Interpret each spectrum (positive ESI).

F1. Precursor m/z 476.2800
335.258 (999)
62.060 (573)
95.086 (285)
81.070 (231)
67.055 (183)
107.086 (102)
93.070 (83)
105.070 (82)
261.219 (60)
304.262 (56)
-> Fragments with one fitting formula: 107.086 C8H11+, 105.070 C8H9+, 95.086 C7H11+, 93.070 C7H9+, 81.070 C6H9+, 67.055 C5H7+, 62.060 C2H8NO+. tR 5.7 min.

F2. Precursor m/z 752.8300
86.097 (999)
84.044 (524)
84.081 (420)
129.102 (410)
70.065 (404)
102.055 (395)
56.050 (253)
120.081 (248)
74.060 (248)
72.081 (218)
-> Fragments with one fitting formula: 129.102 C6H13N2O+, 120.081 C8H10N+, 102.055 C4H8NO2+, 86.097 C5H12N+, 84.081 C5H10N+, 84.044 C4H6NO+, 74.060 C3H8NO+, 72.081 C4H10N+, 70.065 C4H8N+, 56.050 C3H6N+. Often a marker: 120.081 (phenylalanine immonium), 86.097 (leucine or isoleucine immonium), 84.081 (lysine or pipecolate immonium); isomers are possible. tR 5.5 min.

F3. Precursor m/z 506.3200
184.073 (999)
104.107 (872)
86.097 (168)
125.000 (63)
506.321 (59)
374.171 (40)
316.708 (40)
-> Fragments with one fitting formula: 104.107 C5H14NO+, 86.097 C5H12N+. Often a marker: 104.107 (choline); isomers are possible. Candidate ion formulas, none certain: C25H45N3NaO6+ (93% of fragment height). tR 5.8 min.

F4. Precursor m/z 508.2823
184.073 (999) <C5H15NO4P+>
155.010 (115) <C3H8O5P+>
86.096 (110) <C5H12N+>
104.108 (48) <C5H14NO+>
93.070 (39)
171.116 (38)
67.054 (37)
98.984 (36)
407.316 (33)
125.000 (30)
-> A weak lead: LPE 22:6, C27H44NO7P, [M+H-H2O]+. Another ion of the same compound would help confirm this. (p = 0.50). tR 6.0 min.

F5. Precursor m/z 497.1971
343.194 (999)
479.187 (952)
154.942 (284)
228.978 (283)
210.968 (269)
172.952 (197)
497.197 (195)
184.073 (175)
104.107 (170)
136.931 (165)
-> Mass differences fit H2O to 479.187. Fragments with one fitting formula: 104.107 C5H14NO+. Often a marker: 104.107 (choline); isomers are possible. tR 5.9 min.

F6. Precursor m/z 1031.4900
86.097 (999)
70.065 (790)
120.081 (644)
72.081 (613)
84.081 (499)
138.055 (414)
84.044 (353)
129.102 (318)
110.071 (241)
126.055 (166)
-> Fragments with one fitting formula: 138.055 C7H8NO2+, 126.055 C6H8NO2+, 120.081 C8H10N+, 110.071 C5H8N3+, 86.097 C5H12N+, 84.081 C5H10N+, 84.044 C4H6NO+, 72.081 C4H10N+, 70.065 C4H8N+. Often a marker: 120.081 (phenylalanine immonium), 110.071 (histidine immonium), 86.097 (leucine or isoleucine immonium); isomers are possible. tR 5.1 min.

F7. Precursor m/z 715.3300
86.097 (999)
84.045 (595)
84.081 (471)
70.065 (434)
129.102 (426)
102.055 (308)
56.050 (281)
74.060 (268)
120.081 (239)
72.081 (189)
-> Fragments with one fitting formula: 129.102 C6H13N2O+, 120.081 C8H10N+, 102.055 C4H8NO2+, 86.097 C5H12N+, 84.081 C5H10N+, 84.045 C4H6NO+, 74.060 C3H8NO+, 72.081 C4H10N+, 70.065 C4H8N+, 56.050 C3H6N+. Often a marker: 120.081 (phenylalanine immonium), 86.097 (leucine or isoleucine immonium), 84.081 (lysine or pipecolate immonium); isomers are possible. tR 5.4 min.

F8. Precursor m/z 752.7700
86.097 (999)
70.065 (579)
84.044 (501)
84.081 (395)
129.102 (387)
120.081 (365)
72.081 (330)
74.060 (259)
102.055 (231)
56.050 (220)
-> Fragments with one fitting formula: 129.102 C6H13N2O+, 120.081 C8H10N+, 102.055 C4H8NO2+, 86.097 C5H12N+, 84.081 C5H10N+, 84.044 C4H6NO+, 74.060 C3H8NO+, 72.081 C4H10N+, 70.065 C4H8N+, 56.050 C3H6N+. Often a marker: 120.081 (phenylalanine immonium), 86.097 (leucine or isoleucine immonium), 84.081 (lysine or pipecolate immonium); isomers are possible. tR 5.0 min.

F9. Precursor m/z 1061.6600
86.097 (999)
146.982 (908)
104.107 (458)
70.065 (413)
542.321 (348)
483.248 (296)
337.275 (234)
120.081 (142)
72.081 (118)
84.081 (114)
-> Fragments with one fitting formula: 120.081 C8H10N+, 104.107 C5H14NO+, 86.097 C5H12N+, 84.081 C5H10N+, 72.081 C4H10N+, 70.065 C4H8N+. Often a marker: 104.107 (choline), 70.065 (proline immonium); isomers are possible. tR 5.9 min.

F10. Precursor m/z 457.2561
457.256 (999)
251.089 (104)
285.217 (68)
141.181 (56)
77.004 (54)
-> Tentative composition C25H38NaO6+. This scan alone may not settle the call. tR 5.1 min.

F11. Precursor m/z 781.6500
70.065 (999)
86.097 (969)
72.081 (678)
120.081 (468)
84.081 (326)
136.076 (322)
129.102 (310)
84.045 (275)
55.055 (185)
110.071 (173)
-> Fragments with one fitting formula: 136.076 C8H10NO+, 129.102 C6H13N2O+, 120.081 C8H10N+, 110.071 C5H8N3+, 86.097 C5H12N+, 84.081 C5H10N+, 84.045 C4H6NO+, 72.081 C4H10N+, 70.065 C4H8N+, 55.055 C4H7+. Often a marker: 136.076 (tyrosine immonium), 120.081 (phenylalanine immonium), 110.071 (histidine immonium); isomers are possible. tR 5.6 min.

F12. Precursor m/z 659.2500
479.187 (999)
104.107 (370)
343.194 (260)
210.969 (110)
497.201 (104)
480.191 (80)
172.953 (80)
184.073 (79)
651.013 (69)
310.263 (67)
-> Mass differences fit C6H12O6 to 479.187. Fragments with one fitting formula: 104.107 C5H14NO+. Often a marker: 104.107 (choline); isomers are possible. tR 6.1 min.

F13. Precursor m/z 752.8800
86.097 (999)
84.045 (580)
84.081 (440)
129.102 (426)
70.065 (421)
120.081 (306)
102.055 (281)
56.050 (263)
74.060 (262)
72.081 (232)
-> Fragments with one fitting formula: 129.102 C6H13N2O+, 120.081 C8H10N+, 102.055 C4H8NO2+, 86.097 C5H12N+, 84.081 C5H10N+, 84.045 C4H6NO+, 74.060 C3H8NO+, 72.081 C4H10N+, 70.065 C4H8N+, 56.050 C3H6N+. Often a marker: 120.081 (phenylalanine immonium), 86.097 (leucine or isoleucine immonium), 84.081 (lysine or pipecolate immonium); isomers are possible. tR 5.5 min.

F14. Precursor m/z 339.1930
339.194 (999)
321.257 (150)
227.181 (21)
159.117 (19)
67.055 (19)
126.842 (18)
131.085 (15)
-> The ion is C20H28NaO3+. Another ion of the same compound would help confirm this. tR 5.7 min.

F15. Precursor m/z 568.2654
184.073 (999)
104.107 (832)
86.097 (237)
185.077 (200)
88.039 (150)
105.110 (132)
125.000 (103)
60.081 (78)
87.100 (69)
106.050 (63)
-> Fragments with one fitting formula: 106.050 C3H8NO3+, 104.107 C5H14NO+, 88.039 C3H6NO2+, 86.097 C5H12N+, 60.081 C3H10N+. Often a marker: 104.107 (choline); isomers are possible. tR 5.1 min.

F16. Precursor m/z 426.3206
355.263 (999) <C24H35O2+ (loss of H9NO3)>
373.275 (290) <C24H37O3+ (loss of 2 H2O + NH3)>
337.251 (92) <C24H33O+ (loss of H11NO4)>
356.266 (67)
107.086 (66) <C8H11+>
227.180 (58) <C17H23+>
119.131 (54)
199.146 (53)
415.786 (50)
113.968 (45)
-> Tentatively cholic acid, CC(CCC(=O)O)C1CCC2C3C(O)CC4CC(O)CCC4(C)C3CC(O)C12C (C24H40O5, [M+NH4]+). (p = 0.62). tR 5.0 min.
Possible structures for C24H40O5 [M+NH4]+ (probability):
cholic acid, CC(CCC(=O)O)C1CCC2C3C(O)CC4CC(O)CCC4(C)C3CC(O)C12C (0.62)
avicholic acid, CC(CCC(=O)O)C1C(O)CC2C3C(O)CC4CC(O)CCC4(C)C3CCC21C (0.04)
something else (0.34)

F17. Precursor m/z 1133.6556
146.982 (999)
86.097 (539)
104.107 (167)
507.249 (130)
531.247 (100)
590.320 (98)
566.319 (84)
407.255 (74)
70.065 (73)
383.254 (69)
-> Fragments with one fitting formula: 104.107 C5H14NO+, 86.097 C5H12N+, 70.065 C4H8N+. Often a marker: 104.107 (choline), 86.097 (leucine or isoleucine immonium); isomers are possible. tR 6.0 min.

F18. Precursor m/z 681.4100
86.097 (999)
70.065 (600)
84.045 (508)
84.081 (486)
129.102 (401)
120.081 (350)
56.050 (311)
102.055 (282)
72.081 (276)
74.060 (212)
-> Fragments with one fitting formula: 129.102 C6H13N2O+, 120.081 C8H10N+, 102.055 C4H8NO2+, 86.097 C5H12N+, 84.081 C5H10N+, 84.045 C4H6NO+, 74.060 C3H8NO+, 72.081 C4H10N+, 70.065 C4H8N+, 56.050 C3H6N+. Often a marker: 120.081 (phenylalanine immonium), 86.097 (leucine or isoleucine immonium), 84.081 (lysine or pipecolate immonium); isomers are possible. tR 4.9 min.

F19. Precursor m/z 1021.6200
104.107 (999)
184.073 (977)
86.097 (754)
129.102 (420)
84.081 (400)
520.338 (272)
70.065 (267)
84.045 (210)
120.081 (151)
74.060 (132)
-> Fragments with one fitting formula: 129.102 C6H13N2O+, 120.081 C8H10N+, 104.107 C5H14NO+, 86.097 C5H12N+, 84.081 C5H10N+, 84.045 C4H6NO+, 74.060 C3H8NO+, 70.065 C4H8N+. Often a marker: 120.081 (phenylalanine immonium), 104.107 (choline), 84.081 (lysine or pipecolate immonium); isomers are possible. tR 6.0 min.

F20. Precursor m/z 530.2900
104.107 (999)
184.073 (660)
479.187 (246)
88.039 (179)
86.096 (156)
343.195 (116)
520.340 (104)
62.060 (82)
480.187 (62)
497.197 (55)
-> Candidate ion formulas, none certain: C33H40NO5+ (62% of fragment height). Assuming C33H40NO5+: main product ions: 104.107 C5H14NO+, 88.039 C3H6NO2+, 86.096 C5H12N+, 62.060 C2H8NO+. tR 6.0 min.

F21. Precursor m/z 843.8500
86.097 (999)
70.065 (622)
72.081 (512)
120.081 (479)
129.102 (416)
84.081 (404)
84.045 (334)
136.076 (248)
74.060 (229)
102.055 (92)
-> Fragments with one fitting formula: 136.076 C8H10NO+, 129.102 C6H13N2O+, 120.081 C8H10N+, 102.055 C4H8NO2+, 86.097 C5H12N+, 84.081 C5H10N+, 84.045 C4H6NO+, 74.060 C3H8NO+, 72.081 C4H10N+, 70.065 C4H8N+. Often a marker: 136.076 (tyrosine immonium), 120.081 (phenylalanine immonium), 86.097 (leucine or isoleucine immonium); isomers are possible. tR 5.8 min.

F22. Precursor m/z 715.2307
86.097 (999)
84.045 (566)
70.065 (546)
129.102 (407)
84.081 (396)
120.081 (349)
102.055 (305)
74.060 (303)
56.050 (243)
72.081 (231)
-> Fragments with one fitting formula: 129.102 C6H13N2O+, 120.081 C8H10N+, 102.055 C4H8NO2+, 86.097 C5H12N+, 84.081 C5H10N+, 84.045 C4H6NO+, 74.060 C3H8NO+, 72.081 C4H10N+, 70.065 C4H8N+, 56.050 C3H6N+. Often a marker: 120.081 (phenylalanine immonium), 86.097 (leucine or isoleucine immonium), 84.081 (lysine or pipecolate immonium); isomers are possible. tR 4.9 min.

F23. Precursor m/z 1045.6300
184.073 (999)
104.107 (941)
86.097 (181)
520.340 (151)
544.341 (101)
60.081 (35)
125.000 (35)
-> Fragments with one fitting formula: 104.107 C5H14NO+, 86.097 C5H12N+. Often a marker: 104.107 (choline); isomers are possible. tR 6.0 min.

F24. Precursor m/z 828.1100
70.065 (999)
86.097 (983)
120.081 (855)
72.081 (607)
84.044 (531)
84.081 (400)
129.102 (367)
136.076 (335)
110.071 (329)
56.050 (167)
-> Fragments with one fitting formula: 136.076 C8H10NO+, 129.102 C6H13N2O+, 120.081 C8H10N+, 110.071 C5H8N3+, 86.097 C5H12N+, 84.081 C5H10N+, 84.044 C4H6NO+, 72.081 C4H10N+, 70.065 C4H8N+, 56.050 C3H6N+. Often a marker: 136.076 (tyrosine immonium), 120.081 (phenylalanine immonium), 110.071 (histidine immonium); isomers are possible. tR 5.2 min.

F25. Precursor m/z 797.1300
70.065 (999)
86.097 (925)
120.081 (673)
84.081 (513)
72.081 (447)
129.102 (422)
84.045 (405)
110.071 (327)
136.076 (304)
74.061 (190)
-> Fragments with one fitting formula: 136.076 C8H10NO+, 129.102 C6H13N2O+, 120.081 C8H10N+, 110.071 C5H8N3+, 86.097 C5H12N+, 84.081 C5H10N+, 84.045 C4H6NO+, 74.061 C3H8NO+, 72.081 C4H10N+, 70.065 C4H8N+. Often a marker: 136.076 (tyrosine immonium), 120.081 (phenylalanine immonium), 110.071 (histidine immonium); isomers are possible. tR 5.3 min.

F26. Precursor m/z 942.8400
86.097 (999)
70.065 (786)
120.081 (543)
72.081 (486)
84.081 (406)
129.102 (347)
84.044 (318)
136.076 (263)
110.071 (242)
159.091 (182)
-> Fragments with one fitting formula: 159.091 C10H11N2+, 136.076 C8H10NO+, 129.102 C6H13N2O+, 120.081 C8H10N+, 110.071 C5H8N3+, 86.097 C5H12N+, 84.081 C5H10N+, 84.044 C4H6NO+, 72.081 C4H10N+, 70.065 C4H8N+. Often a marker: 159.091 (tryptophan immonium), 136.076 (tyrosine immonium), 120.081 (phenylalanine immonium); isomers are possible. tR 5.0 min.

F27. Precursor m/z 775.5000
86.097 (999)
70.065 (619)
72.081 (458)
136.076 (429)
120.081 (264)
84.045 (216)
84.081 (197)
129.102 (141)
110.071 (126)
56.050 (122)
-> Fragments with one fitting formula: 136.076 C8H10NO+, 129.102 C6H13N2O+, 120.081 C8H10N+, 110.071 C5H8N3+, 86.097 C5H12N+, 84.081 C5H10N+, 84.045 C4H6NO+, 72.081 C4H10N+, 70.065 C4H8N+, 56.050 C3H6N+. Often a marker: 136.076 (tyrosine immonium), 120.081 (phenylalanine immonium), 86.097 (leucine or isoleucine immonium); isomers are possible. tR 5.6 min.

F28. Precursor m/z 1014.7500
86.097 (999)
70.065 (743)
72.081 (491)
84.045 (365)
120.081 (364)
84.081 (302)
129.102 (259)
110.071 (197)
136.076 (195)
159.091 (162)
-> Fragments with one fitting formula: 159.091 C10H11N2+, 136.076 C8H10NO+, 129.102 C6H13N2O+, 120.081 C8H10N+, 110.071 C5H8N3+, 86.097 C5H12N+, 84.081 C5H10N+, 84.045 C4H6NO+, 72.081 C4H10N+, 70.065 C4H8N+. Often a marker: 159.091 (tryptophan immonium), 136.076 (tyrosine immonium), 120.081 (phenylalanine immonium); isomers are possible. tR 5.0 min.

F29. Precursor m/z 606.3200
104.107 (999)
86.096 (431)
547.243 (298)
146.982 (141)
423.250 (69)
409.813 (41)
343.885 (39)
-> Fragments with one fitting formula: 104.107 C5H14NO+, 86.096 C5H12N+. Often a marker: 104.107 (choline), 86.096 (leucine or isoleucine immonium); isomers are possible. tR 5.5 min.

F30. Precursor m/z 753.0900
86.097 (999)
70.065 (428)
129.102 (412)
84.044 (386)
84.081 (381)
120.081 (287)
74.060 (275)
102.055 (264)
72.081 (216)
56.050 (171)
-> Fragments with one fitting formula: 129.102 C6H13N2O+, 120.081 C8H10N+, 102.055 C4H8NO2+, 86.097 C5H12N+, 84.081 C5H10N+, 84.044 C4H6NO+, 74.060 C3H8NO+, 72.081 C4H10N+, 70.065 C4H8N+, 56.050 C3H6N+. Often a marker: 120.081 (phenylalanine immonium), 86.097 (leucine or isoleucine immonium), 84.081 (lysine or pipecolate immonium); isomers are possible. tR 5.7 min.

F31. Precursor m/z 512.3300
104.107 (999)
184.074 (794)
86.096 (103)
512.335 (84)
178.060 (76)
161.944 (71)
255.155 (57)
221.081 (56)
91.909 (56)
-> Fragments with one fitting formula: 104.107 C5H14NO+, 86.096 C5H12N+. Often a marker: 104.107 (choline); isomers are possible. tR 5.8 min.

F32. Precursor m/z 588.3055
104.107 (999) <C5H14NO+>
86.097 (208) <C5H12N+>
146.982 (201) <C2H5NaO4P+>
529.233 (179) <C27H39NaO7P+ (loss of C3H9N)>
300.673 (39)
105.110 (39)
536.578 (36)
583.370 (35)
289.251 (34)
-> A weak lead: LPC 22:7, C30H48NO7P, [M+Na]+. (p = 0.58). tR 5.8 min.

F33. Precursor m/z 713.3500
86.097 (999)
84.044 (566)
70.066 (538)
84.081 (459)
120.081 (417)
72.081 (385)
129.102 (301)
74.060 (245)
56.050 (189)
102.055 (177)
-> Fragments with one fitting formula: 129.102 C6H13N2O+, 120.081 C8H10N+, 102.055 C4H8NO2+, 86.097 C5H12N+, 84.081 C5H10N+, 84.044 C4H6NO+, 74.060 C3H8NO+, 72.081 C4H10N+, 70.066 C4H8N+, 56.050 C3H6N+. Often a marker: 120.081 (phenylalanine immonium), 86.097 (leucine or isoleucine immonium), 84.081 (lysine or pipecolate immonium); isomers are possible. tR 5.1 min.

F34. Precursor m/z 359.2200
341.209 (999) <C20H30NaO3+ (loss of H2O)>
359.218 (678) <C20H32NaO4+ precursor>
105.070 (164) <C8H9+>
131.086 (131) <C10H11+>
81.070 (122) <C6H9+>
323.198 (115)
91.054 (86) <C7H7+>
213.042 (85)
173.133 (85) <C13H17+>
134.141 (84)
-> C20H32NaO4+; most likely C20H32O4 as [M+Na]+. No structure assigned. Class: Fatty Acyls. (p = 0.71). tR 5.2 min.
Possible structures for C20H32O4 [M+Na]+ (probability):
11-deoxy Prostaglandin E2, CCCCCC(O)C=CC1CCC(=O)C1CC=CCCCC(=O)O (0.06)
Prostaglandin F2-alpha 1,9-lactone, CCCCCC(O)C=CC1C(O)CC2OC(=O)CCCC=CCC21 (0.05)
Prostaglandin F2-alpha 1,11-lactone, CCCCCC(O)C=CC1C2CC(O)C1CC=CCCCC(=O)O2 (0.05)
something else (0.84)

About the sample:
Source: Mus musculus
Mass spectrometer: Q Exactive
Preparation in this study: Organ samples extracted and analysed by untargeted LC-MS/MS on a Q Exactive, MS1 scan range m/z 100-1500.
Sex: female
Material: liver
Project: ABX 3D Mouse Plates 22-28
Keywords: 3DMouse
